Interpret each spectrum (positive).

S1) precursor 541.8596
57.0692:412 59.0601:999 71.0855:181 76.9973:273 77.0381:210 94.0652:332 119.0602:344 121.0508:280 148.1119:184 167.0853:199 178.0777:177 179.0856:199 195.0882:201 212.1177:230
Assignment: Fragments with one fitting formula: 148.1119 C10H14N+, 119.0602 C7H7N2+, 94.0652 C6H8N+, 71.0855 C5H11+, 59.0601 C2H7N2+. No formula scored well. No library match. RT 1221 s.

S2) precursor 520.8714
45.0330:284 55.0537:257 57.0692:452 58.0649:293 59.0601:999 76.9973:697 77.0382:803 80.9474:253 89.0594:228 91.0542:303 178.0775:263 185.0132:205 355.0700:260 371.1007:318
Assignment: Fragments with one fitting formula: 91.0542 C7H7+, 89.0594 C4H9O2+, 77.0382 C6H5+, 59.0601 C2H7N2+, 58.0649 C3H8N+. No formula scored well. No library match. RT 1221 s.

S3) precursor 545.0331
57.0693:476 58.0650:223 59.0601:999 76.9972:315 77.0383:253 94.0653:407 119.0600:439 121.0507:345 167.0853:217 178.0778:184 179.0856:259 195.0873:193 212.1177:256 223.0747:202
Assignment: Fragments with one fitting formula: 119.0600 C7H7N2+, 94.0653 C6H8N+, 77.0383 C6H5+, 59.0601 C2H7N2+, 58.0650 C3H8N+. No formula scored well. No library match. RT 1221 s.

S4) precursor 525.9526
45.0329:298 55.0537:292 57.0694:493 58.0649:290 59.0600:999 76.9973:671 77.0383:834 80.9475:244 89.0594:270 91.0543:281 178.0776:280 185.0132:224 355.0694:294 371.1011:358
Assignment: Fragments with one fitting formula: 91.0543 C7H7+, 89.0594 C4H9O2+, 77.0383 C6H5+, 59.0600 C2H7N2+, 58.0649 C3H8N+. No formula scored well. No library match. RT 1222 s.

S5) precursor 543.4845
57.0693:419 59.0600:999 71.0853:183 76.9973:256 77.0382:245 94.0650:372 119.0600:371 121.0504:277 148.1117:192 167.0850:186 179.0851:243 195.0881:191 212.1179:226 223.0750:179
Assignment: Fragments with one fitting formula: 119.0600 C7H7N2+, 94.0650 C6H8N+, 77.0382 C6H5+, 71.0853 C5H11+, 59.0600 C2H7N2+. No formula scored well. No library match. RT 1222 s.

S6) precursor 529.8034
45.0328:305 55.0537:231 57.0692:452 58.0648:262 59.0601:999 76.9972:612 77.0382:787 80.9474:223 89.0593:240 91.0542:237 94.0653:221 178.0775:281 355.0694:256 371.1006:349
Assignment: Fragments with one fitting formula: 94.0653 C6H8N+, 91.0542 C7H7+, 77.0382 C6H5+, 59.0601 C2H7N2+, 58.0648 C3H8N+. No formula scored well. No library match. RT 1222 s.

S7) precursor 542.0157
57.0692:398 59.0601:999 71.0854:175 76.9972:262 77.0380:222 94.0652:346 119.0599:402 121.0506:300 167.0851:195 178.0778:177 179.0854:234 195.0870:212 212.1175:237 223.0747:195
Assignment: Fragments with one fitting formula: 94.0652 C6H8N+, 71.0854 C5H11+, 59.0601 C2H7N2+. No formula scored well. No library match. RT 1223 s.

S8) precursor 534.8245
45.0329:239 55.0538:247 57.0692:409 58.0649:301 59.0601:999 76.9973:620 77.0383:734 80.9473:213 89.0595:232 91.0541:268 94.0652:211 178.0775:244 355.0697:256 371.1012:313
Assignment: Fragments with one fitting formula: 94.0652 C6H8N+, 91.0541 C7H7+, 89.0595 C4H9O2+, 77.0383 C6H5+, 59.0601 C2H7N2+, 58.0649 C3H8N+. No formula scored well. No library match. RT 1224 s.

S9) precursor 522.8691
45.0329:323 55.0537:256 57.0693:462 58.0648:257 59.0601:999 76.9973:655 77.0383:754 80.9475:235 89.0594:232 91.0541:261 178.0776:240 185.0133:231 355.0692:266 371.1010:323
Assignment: Fragments with one fitting formula: 91.0541 C7H7+, 89.0594 C4H9O2+, 77.0383 C6H5+, 59.0601 C2H7N2+, 58.0648 C3H8N+. No formula scored well. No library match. RT 1225 s.

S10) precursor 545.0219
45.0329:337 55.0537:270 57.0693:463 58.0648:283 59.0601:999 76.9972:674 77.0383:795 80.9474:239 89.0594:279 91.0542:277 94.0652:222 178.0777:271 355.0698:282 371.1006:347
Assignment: Fragments with one fitting formula: 94.0652 C6H8N+, 91.0542 C7H7+, 89.0594 C4H9O2+, 77.0383 C6H5+, 59.0601 C2H7N2+, 58.0648 C3H8N+. No formula scored well. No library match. RT 1226 s.

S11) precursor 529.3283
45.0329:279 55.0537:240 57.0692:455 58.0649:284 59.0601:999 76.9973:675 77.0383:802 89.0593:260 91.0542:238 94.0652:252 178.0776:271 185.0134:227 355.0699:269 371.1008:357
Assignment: Fragments with one fitting formula: 94.0652 C6H8N+, 91.0542 C7H7+, 77.0383 C6H5+, 59.0601 C2H7N2+, 58.0649 C3H8N+. No formula scored well. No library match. RT 1226 s.

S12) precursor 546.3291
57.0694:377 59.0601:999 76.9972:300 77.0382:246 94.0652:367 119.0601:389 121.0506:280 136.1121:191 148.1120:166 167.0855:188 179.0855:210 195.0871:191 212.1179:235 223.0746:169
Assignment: Fragments with one fitting formula: 148.1120 C10H14N+, 136.1121 C9H14N+, 119.0601 C7H7N2+, 94.0652 C6H8N+, 77.0382 C6H5+, 59.0601 C2H7N2+. No formula scored well. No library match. RT 1227 s.

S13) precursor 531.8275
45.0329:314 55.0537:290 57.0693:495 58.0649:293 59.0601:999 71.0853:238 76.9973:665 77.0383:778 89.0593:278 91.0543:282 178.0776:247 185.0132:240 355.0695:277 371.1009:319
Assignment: Fragments with one fitting formula: 91.0543 C7H7+, 89.0593 C4H9O2+, 77.0383 C6H5+, 71.0853 C5H11+, 59.0601 C2H7N2+, 58.0649 C3H8N+. No formula scored well. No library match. RT 1227 s.

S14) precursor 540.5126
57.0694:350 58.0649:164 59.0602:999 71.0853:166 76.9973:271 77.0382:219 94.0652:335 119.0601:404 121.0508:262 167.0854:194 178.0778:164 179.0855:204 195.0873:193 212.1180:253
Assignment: Fragments with one fitting formula: 119.0601 C7H7N2+, 94.0652 C6H8N+, 77.0382 C6H5+, 71.0853 C5H11+, 59.0602 C2H7N2+, 58.0649 C3H8N+. No formula scored well. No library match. RT 1228 s.

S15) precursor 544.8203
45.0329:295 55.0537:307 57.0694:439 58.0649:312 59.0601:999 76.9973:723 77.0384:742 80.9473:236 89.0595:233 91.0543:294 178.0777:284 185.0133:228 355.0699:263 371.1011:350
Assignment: Fragments with one fitting formula: 91.0543 C7H7+, 89.0595 C4H9O2+, 77.0384 C6H5+, 59.0601 C2H7N2+, 58.0649 C3H8N+. No formula scored well. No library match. RT 1229 s.

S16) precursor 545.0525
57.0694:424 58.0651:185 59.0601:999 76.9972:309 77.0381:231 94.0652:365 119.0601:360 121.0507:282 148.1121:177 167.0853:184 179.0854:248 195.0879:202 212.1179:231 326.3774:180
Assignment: Fragments with one fitting formula: 148.1121 C10H14N+, 119.0601 C7H7N2+, 94.0652 C6H8N+, 59.0601 C2H7N2+, 58.0651 C3H8N+. No formula scored well. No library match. RT 1229 s.

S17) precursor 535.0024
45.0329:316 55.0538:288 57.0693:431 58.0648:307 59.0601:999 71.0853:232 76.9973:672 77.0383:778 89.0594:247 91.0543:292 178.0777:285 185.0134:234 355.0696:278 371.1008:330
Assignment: Fragments with one fitting formula: 91.0543 C7H7+, 89.0594 C4H9O2+, 77.0383 C6H5+, 71.0853 C5H11+, 59.0601 C2H7N2+, 58.0648 C3H8N+. No formula scored well. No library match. RT 1229 s.

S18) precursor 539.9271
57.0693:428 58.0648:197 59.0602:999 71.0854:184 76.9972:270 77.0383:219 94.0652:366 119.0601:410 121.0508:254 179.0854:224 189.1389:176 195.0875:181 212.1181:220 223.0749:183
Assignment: Fragments with one fitting formula: 119.0601 C7H7N2+, 94.0652 C6H8N+, 77.0383 C6H5+, 71.0854 C5H11+, 59.0602 C2H7N2+, 58.0648 C3H8N+. No formula scored well. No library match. RT 1230 s.

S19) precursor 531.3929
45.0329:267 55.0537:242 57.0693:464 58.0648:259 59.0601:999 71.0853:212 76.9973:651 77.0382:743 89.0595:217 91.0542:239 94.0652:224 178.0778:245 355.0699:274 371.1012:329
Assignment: Fragments with one fitting formula: 94.0652 C6H8N+, 91.0542 C7H7+, 89.0595 C4H9O2+, 77.0382 C6H5+, 71.0853 C5H11+, 59.0601 C2H7N2+, 58.0648 C3H8N+. No formula scored well. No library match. RT 1230 s.

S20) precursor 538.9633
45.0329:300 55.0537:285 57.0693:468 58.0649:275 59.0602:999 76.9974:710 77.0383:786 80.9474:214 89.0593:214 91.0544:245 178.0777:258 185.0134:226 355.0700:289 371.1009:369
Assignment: Fragments with one fitting formula: 91.0544 C7H7+, 89.0593 C4H9O2+, 77.0383 C6H5+, 59.0602 C2H7N2+, 58.0649 C3H8N+. No formula scored well. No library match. RT 1231 s.

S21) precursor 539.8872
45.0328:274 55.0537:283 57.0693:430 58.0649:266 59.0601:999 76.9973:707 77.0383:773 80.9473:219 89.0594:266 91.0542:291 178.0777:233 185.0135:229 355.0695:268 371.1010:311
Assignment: Fragments with one fitting formula: 91.0542 C7H7+, 89.0594 C4H9O2+, 77.0383 C6H5+, 59.0601 C2H7N2+, 58.0649 C3H8N+. No formula scored well. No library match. RT 1232 s.

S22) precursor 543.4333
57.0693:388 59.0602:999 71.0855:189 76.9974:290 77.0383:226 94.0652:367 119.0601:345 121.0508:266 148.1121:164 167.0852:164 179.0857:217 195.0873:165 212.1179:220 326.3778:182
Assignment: Fragments with one fitting formula: 148.1121 C10H14N+, 119.0601 C7H7N2+, 94.0652 C6H8N+, 77.0383 C6H5+, 71.0855 C5H11+, 59.0602 C2H7N2+. No formula scored well. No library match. RT 1232 s.

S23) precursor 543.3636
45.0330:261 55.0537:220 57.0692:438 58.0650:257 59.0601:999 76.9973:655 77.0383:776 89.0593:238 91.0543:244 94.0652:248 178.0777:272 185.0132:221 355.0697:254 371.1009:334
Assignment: Fragments with one fitting formula: 94.0652 C6H8N+, 91.0543 C7H7+, 89.0593 C4H9O2+, 77.0383 C6H5+, 59.0601 C2H7N2+, 58.0650 C3H8N+. No formula scored well. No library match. RT 1232 s.

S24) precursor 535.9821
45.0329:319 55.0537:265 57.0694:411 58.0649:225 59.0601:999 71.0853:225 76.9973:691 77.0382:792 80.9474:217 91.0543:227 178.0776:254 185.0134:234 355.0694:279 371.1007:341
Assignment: Fragments with one fitting formula: 91.0543 C7H7+, 77.0382 C6H5+, 71.0853 C5H11+, 59.0601 C2H7N2+, 58.0649 C3H8N+. No formula scored well. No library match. RT 1233 s.

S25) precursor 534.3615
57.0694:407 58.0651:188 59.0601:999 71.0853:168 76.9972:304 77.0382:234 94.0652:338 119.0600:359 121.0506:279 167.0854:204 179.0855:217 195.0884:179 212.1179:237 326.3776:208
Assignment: Fragments with one fitting formula: 119.0600 C7H7N2+, 94.0652 C6H8N+, 77.0382 C6H5+, 71.0853 C5H11+, 59.0601 C2H7N2+, 58.0651 C3H8N+. No formula scored well. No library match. RT 1234 s.

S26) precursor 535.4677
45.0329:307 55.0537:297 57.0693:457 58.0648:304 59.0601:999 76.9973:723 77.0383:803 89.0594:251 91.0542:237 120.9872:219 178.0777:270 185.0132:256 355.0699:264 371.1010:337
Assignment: Fragments with one fitting formula: 91.0542 C7H7+, 89.0594 C4H9O2+, 77.0383 C6H5+, 59.0601 C2H7N2+, 58.0648 C3H8N+. No formula scored well. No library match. RT 1234 s.

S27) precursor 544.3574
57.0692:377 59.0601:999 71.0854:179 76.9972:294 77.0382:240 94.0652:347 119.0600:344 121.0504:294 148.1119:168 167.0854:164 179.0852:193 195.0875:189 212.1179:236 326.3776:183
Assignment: Fragments with one fitting formula: 148.1119 C10H14N+, 119.0600 C7H7N2+, 94.0652 C6H8N+, 77.0382 C6H5+, 71.0854 C5H11+, 59.0601 C2H7N2+. No formula scored well. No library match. RT 1235 s.

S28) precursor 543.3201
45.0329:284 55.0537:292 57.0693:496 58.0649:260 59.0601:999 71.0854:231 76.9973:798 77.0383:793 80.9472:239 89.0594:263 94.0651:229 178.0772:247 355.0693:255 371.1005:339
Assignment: Fragments with one fitting formula: 94.0651 C6H8N+, 89.0594 C4H9O2+, 77.0383 C6H5+, 71.0854 C5H11+, 59.0601 C2H7N2+, 58.0649 C3H8N+. No formula scored well. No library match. RT 1235 s.

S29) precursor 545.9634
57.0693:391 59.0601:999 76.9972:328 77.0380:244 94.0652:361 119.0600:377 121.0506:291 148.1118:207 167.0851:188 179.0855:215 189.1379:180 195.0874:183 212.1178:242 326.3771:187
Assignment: Fragments with one fitting formula: 148.1118 C10H14N+, 119.0600 C7H7N2+, 94.0652 C6H8N+, 59.0601 C2H7N2+. No formula scored well. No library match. RT 1236 s.

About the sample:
Species named by the depositors: Water
Sample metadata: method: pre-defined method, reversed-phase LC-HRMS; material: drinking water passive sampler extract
Tags: Network
